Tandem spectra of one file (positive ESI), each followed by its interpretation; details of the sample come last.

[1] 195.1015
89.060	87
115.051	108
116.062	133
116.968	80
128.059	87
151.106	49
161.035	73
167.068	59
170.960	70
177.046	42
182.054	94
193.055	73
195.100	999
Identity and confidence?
Tentative composition C11H15O3+. RT 2.1 min.

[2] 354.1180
121.064	707	C8H9O+
130.051	627	C5H8NO3+
137.132	265	C10H17+
155.143	653
173.154	827
174.159	122
222.113	405	C12H16NO3+
223.116	126
231.092	114
249.064	99
250.107	999	C13H16NO4+
268.117	509	C13H18NO5+ (loss of C3H2O3)
336.106	199	C16H18NO7+ (loss of H2O)
354.118	951	C16H20NO8+ (precursor)
Identity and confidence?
Tentative composition C16H20NO8+. This scan alone may not settle the call. Estimated probability 0.70. RT 1.8 min.

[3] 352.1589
85.028	415	C4H5O2+
87.008	175	C3H3O3+
105.017	561	C3H5O4+
111.081	180	C7H11O+
127.040	903
145.049	893	C6H9O4+
158.999	238
159.030	212
177.085	190
195.102	645	C11H15O3+
231.050	999
249.060	908	C9H13O8+
299.110	341	C14H19O7+ (loss of 2 H2O + NH3)
352.160	551	C14H26NO9+ (precursor)
Best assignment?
Composition C14H26NO9+; not identified further. Estimated probability 0.99. RT 2.0 min.

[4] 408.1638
112.077	266	C6H10NO+
127.041	356
140.070	510	C7H10NO2+
162.054	420	C9H8NO2+
163.060	239	C6H11O5+
174.049	250
177.057	276
199.043	229	C5H11O8+
210.088	282
228.103	712	C14H14NO2+
231.053	223
246.113	999	C14H16NO3+
284.112	420	C13H18NO6+
408.168	579	C20H26NO8+ (precursor)
What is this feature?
Tentative composition C20H26NO8+. Estimated probability 0.58. RT 1.8 min.

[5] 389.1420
124.075	43
143.106	17
145.026	65
177.055	390	C10H9O3+
178.057	45
207.067	19
243.085	17
249.070	18
285.095	70
303.104	715
304.109	68
387.126	27
387.163	67
389.142	999	C15H26NaO10+ (precursor)
Identity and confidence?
Ion C15H26NaO10+, likely [M+Na]+ of C15H26O10; structure open. Estimated probability 0.79. RT 1.7 min.

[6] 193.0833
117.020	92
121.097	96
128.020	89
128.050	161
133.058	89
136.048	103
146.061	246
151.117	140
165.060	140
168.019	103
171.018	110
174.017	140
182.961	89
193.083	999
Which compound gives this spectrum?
Composition C9H14NaO3+; not identified further. This ion alone may not settle the call. RT 2.0 min.

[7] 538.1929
145.029	158	C9H5O2+
147.041	262
150.092	291	C9H12NO+
152.076	160
175.038	326	C10H7O3+
177.054	351	C10H9O3+
201.055	216	C12H9O3+
207.066	999	C11H11O4+
247.137	175
355.118	351	C20H19O6+
507.500	166
518.197	341
536.206	243
538.190	827	C25H32NO12+ (precursor)
Annotation?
Tentative composition C25H32NO12+. Estimated probability 0.58. RT 2.1 min.

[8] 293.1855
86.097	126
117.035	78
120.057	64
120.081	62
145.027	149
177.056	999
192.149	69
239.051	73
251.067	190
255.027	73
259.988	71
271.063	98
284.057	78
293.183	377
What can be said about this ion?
Tentative composition C16H25N2O3+. RT 2.0 min.

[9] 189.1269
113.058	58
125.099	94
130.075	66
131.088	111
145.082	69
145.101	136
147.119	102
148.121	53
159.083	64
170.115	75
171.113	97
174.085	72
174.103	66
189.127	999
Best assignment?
Composition C13H17O+; not identified further. This scan alone may not settle the call. RT 1.8 min.

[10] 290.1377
160.079	20
188.073	40
190.086	23	C11H12NO2+
214.085	15	C13H12NO2+ (loss of C3H8O2)
218.081	311	C12H12NO3+ (loss of C4H8O)
219.086	22
240.102	23	C15H14NO2+ (loss of CH6O2)
242.078	39
251.068	19
257.111	16
271.083	20
272.126	112	C16H18NO3+ (loss of H2O)
273.138	32
290.139	999	C16H20NO4+ (precursor)
Best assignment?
Ion C16H20NO4+, likely [M+H]+ of C16H19NO4; structure open. This scan alone may not settle the call. Estimated probability 0.76. RT 2.1 min.
Possible structures for C16H19NO4 [M+H]+ (probability): COc1cccc2c(=O)c3c(n(C)c12)OC(C)(C)C(O)C3 0.10; Balfourodine, COc1cccc2c(=O)c3c(n(C)c12)OC(C(C)(C)O)C3 0.06; COc1ccc2c(c1)c1c(c(=O)n2C)CC(C(C)(C)O)O1 0.03; other 0.81

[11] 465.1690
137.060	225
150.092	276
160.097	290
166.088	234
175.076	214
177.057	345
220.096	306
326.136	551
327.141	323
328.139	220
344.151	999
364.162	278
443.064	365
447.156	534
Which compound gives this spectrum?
Mass differences fit H2O to 447.156. Ranked ion formulas (unconfirmed): C22H29N2O7S+ (score 0.18, explains 87%). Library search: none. RT 1.7 min.

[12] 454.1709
133.104	80
145.027	133	C9H5O2+
145.051	128
146.026	70
151.104	62
153.126	96	C10H17O+
162.049	101
169.122	76	C10H17O2+
171.133	59
177.055	999	C10H9O3+
178.055	62
207.063	110	C11H11O4+
209.041	72
454.166	178	C21H28NO10+ (precursor)
Which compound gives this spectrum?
Tentative composition C21H28NO10+. Estimated probability 0.58. RT 1.9 min.

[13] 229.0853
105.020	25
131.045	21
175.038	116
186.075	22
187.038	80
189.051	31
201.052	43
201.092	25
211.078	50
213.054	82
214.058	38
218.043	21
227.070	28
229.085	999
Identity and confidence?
Composition C14H13O3+; not identified further. RT 1.8 min.

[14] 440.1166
97.061	25
153.127	21
177.042	198
178.048	33
192.066	999	C10H10NO3+
193.068	109
269.083	46
What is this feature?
Ion C19H22NO11+, likely [M+H]+ of C19H21NO11; structure open. Class: Organooxygen compounds. Estimated probability 0.83. RT 1.8 min.

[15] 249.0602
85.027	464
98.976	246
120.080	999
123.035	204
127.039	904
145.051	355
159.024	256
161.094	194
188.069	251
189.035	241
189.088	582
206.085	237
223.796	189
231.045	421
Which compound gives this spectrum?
Formula: undetermined. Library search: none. RT 2.0 min.

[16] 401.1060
85.032	21
117.030	39
145.028	212	C9H5O2+
149.058	63
175.045	21
177.054	999	C10H9O3+
178.058	97
207.138	34
208.071	29
225.153	23
315.101	38
397.098	22
399.122	36
401.103	244	C17H21O11+ (precursor)
Which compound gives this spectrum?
Ion C17H21O11+, likely [M+H]+ of C17H20O11; structure open. This ion alone may not settle the call. Estimated probability 0.74. RT 1.8 min.

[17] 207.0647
79.054	74	C6H7+
91.054	110	C7H7+
96.893	81
105.020	81
119.048	227	C8H7O+ (loss of C3H4O3)
147.027	84
147.044	284	C9H7O2+ (loss of C2H4O2)
175.039	851	C10H7O3+ (loss of CH4O)
176.044	143
184.968	88
192.044	112
195.076	155
205.042	110
207.064	999	C11H11O4+ (precursor)
What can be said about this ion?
Ion C11H11O4+, likely [M+H]+ of C11H10O4; structure open. Estimated probability 0.88. RT 1.9 min.

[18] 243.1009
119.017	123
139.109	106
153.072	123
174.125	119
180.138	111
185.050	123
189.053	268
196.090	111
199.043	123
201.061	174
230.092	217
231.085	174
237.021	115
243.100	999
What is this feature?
Tentative composition C15H15O3+. This scan alone may not settle the call. RT 2.1 min.

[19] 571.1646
127.039	65	C6H7O3+
150.088	69
151.046	54
181.049	154	C9H9O4+
203.050	62
207.056	100
307.080	63
317.094	73
327.133	54
343.113	65	C17H20NaO6+
376.163	64
409.113	527	C19H21O10+
410.108	64
571.160	999	C23H32NaO15+ (precursor)
Identity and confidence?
Ion C23H32NaO15+, likely [M+Na]+ of C23H32O15; structure open. This scan alone may not settle the call. Estimated probability 0.76. RT 1.9 min.

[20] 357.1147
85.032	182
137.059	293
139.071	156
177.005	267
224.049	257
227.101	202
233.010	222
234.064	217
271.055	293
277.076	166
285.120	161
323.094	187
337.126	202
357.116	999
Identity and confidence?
Composition C14H22NaO9+; not identified further. This scan alone may not settle the call. RT 2.1 min.

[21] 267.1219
79.056	176
142.086	126
147.049	141
161.060	214	C10H9O2+
175.113	135
189.052	751
189.090	936	C12H13O2+ (loss of C2H6O3)
190.094	204
203.103	248
207.102	305	C12H15O3+ (loss of C2H4O2)
231.100	625	C14H15O3+ (loss of 2 H2O)
232.102	148
249.112	999	C14H17O4+ (loss of H2O)
250.115	320
Annotation?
Ion C14H19O5+, likely [M+H]+ of C14H18O5; structure open. Estimated probability 0.78. RT 2.0 min.

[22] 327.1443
113.024	254	C5H5O3+
119.084	217	C9H11+
123.116	333	C9H15+
149.058	763	C9H9O2+
167.071	597	C9H11O3+
168.059	199
174.965	171
187.112	287	C13H15O+
205.119	592
223.133	999	C13H19O3+
255.067	213
269.103	208	C13H17O6+ (loss of C3H6O)
285.113	254
297.113	310
Best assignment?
Tentative composition C16H23O7+. This scan alone may not settle the call. Estimated probability 0.72. RT 1.9 min.

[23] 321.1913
128.118	63	C6H14N3+
145.028	224	C9H5O2+
157.035	59	C4H5N4O3+
177.000	79
177.055	696	C10H9O3+
205.062	61
230.081	72
249.058	86
254.077	59
279.069	84
281.032	66
302.063	84
302.084	127
321.190	999	C16H25N4O3+ (precursor)
Identity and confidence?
Ion C16H25N4O3+, likely [M+H]+ of C16H24N4O3; structure open. This scan alone may not settle the call. Estimated probability 0.70. RT 1.6 min.
Possible structures for C16H24N4O3 [M+H]+ (probability): COc1cc(C=CC(=O)NCCCCCNC(=N)N)ccc1O (in silico) 0.12; other 0.88

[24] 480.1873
121.064	192	C8H9O+
138.093	100
171.140	83
177.053	60	C10H9O3+
181.049	999	C9H9O4+
182.053	89
186.021	53
189.147	81	C10H21O3+
251.072	69
301.056	201	C12H13O9+
302.055	56
316.081	368	C16H14NO6+
462.176	52	C23H28NO9+ (loss of H2O)
480.184	489	C23H30NO10+ (precursor)
Which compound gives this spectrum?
Ion C23H30NO10+, likely [M+H]+ of C23H29NO10; structure open. Class: Tannins. This scan alone may not settle the call. Estimated probability 0.92. RT 1.8 min.
Possible structures for C23H29NO10 [M+H]+ (probability): COc1cc(C(=O)OCC2OC(Oc3ccc(CCN)cc3)C(O)C(O)C2O)cc(OC)c1O (in silico) 0.19; other 0.81

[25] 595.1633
175.038	417	C10H7O3+
207.066	984	C11H11O4+
307.062	343	C11H15O10+
337.081	350
345.133	929	C19H21O6+
379.075	417
421.088	350
439.107	394	C16H23O14+
457.115	715
475.112	284
577.148	712
578.148	383
593.224	619
595.159	999	C27H31O15+ (precursor)
Which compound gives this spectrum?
Tentative composition C27H31O15+. Estimated probability 0.69. RT 1.9 min.
Possible structures for C27H30O15 [M+H]+ (probability): Vicenin 2, O=c1cc(-c2ccc(O)cc2)oc2c(C3OC(CO)C(O)C(O)C3O)c(O)c(C3OC(CO)C(O)C(O)C3O)c(O)c12 0.10; O=c1c(-c2ccc(O)cc2)coc2c(C3OC(CO)C(O)C(O)C3O)c(O)c(C3OC(CO)C(O)C(O)C3O)c(O)c12 0.04; other 0.86

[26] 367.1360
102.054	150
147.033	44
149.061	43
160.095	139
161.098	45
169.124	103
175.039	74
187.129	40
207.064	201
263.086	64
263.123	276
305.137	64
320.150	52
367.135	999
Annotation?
Tentative composition C16H24NaO8+. This scan alone may not settle the call. RT 1.9 min.

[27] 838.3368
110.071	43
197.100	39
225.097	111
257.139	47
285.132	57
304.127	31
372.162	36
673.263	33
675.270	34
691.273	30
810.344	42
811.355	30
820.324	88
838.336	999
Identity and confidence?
Mass differences fit H2O to 820.324, CO to 810.344. Formula: undetermined. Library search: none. RT 2.0 min.

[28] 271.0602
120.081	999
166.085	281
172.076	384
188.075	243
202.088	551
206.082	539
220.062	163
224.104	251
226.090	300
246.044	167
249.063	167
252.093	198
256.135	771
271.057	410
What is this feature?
Low-mass fragments fit 120.081 C8H10N+. Formula: undetermined. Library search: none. RT 2.0 min.

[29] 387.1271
119.048	53	C8H7O+
147.044	64	C9H7O2+
157.038	21
175.038	189	C10H7O3+
176.045	29
177.053	22
207.065	999	C11H11O4+
208.067	105
351.113	21
369.119	70	C17H21O9+ (loss of H2O)
Identity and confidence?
Likely Sinapoylhexoside, COc1cc(C=CC(=O)OC2OC(CO)C(O)C(O)C2O)cc(OC)c1O or a close isomer (C17H22O10, [M+H]+). Estimated probability 0.78. RT 1.9 min.
Possible structures for C17H22O10 [M+H]+ (probability): COc1cc(C=CC(=O)OCC2OC(O)C(O)C(O)C2O)cc(OC)c1O 0.11; Sinapoylhexoside, COc1cc(C=CC(=O)OC2OC(CO)C(O)C(O)C2O)cc(OC)c1O 0.10; other 0.79

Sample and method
Sample origin: Citrus sinensis
Instrument: maXis 4G
Preparation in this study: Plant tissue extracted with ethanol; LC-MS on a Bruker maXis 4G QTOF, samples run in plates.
Material: Budwood
Genotype: rootstock: Cleopatra Mandarin
Hlb disease rating: 3
Strain: Temple
Project: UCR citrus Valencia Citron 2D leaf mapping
